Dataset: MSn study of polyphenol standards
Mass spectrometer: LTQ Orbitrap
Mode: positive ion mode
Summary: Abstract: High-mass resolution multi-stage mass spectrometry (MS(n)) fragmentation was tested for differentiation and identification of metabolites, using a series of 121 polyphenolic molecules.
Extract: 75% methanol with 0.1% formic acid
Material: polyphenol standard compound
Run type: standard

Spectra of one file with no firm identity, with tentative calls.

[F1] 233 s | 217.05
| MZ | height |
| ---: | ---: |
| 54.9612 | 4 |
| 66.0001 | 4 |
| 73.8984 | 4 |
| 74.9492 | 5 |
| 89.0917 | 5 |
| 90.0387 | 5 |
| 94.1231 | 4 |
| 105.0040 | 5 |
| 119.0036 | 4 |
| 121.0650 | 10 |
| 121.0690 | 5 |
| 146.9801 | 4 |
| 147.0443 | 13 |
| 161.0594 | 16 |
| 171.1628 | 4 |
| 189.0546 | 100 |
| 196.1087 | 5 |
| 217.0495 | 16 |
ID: No confident match or formula.

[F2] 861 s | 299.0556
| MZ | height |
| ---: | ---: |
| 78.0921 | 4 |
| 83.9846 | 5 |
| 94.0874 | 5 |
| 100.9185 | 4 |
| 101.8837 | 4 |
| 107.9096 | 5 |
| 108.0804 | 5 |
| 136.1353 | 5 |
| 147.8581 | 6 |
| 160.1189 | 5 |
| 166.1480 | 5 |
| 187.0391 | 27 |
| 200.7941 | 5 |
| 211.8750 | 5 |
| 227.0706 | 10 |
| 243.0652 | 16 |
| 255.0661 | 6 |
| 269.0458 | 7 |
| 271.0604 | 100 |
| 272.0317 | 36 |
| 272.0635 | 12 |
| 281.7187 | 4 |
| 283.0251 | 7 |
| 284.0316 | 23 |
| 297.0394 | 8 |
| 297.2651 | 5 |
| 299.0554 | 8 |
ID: No confident match or formula.

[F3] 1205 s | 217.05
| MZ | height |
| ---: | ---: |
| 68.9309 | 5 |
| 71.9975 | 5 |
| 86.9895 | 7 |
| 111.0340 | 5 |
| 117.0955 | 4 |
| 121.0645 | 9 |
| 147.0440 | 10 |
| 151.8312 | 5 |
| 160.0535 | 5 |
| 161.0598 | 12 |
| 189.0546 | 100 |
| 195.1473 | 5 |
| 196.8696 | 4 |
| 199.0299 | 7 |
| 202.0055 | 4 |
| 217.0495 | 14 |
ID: Unassigned.

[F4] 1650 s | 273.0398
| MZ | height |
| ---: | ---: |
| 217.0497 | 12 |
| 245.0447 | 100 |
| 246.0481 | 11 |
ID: No confident match or formula.

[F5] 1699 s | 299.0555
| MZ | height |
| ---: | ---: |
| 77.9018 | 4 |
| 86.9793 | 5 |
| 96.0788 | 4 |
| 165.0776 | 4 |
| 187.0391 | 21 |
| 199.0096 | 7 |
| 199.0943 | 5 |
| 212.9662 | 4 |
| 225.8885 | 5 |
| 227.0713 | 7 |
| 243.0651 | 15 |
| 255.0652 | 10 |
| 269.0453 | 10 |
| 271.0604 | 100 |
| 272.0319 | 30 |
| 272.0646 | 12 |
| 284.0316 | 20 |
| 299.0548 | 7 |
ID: Unknown.
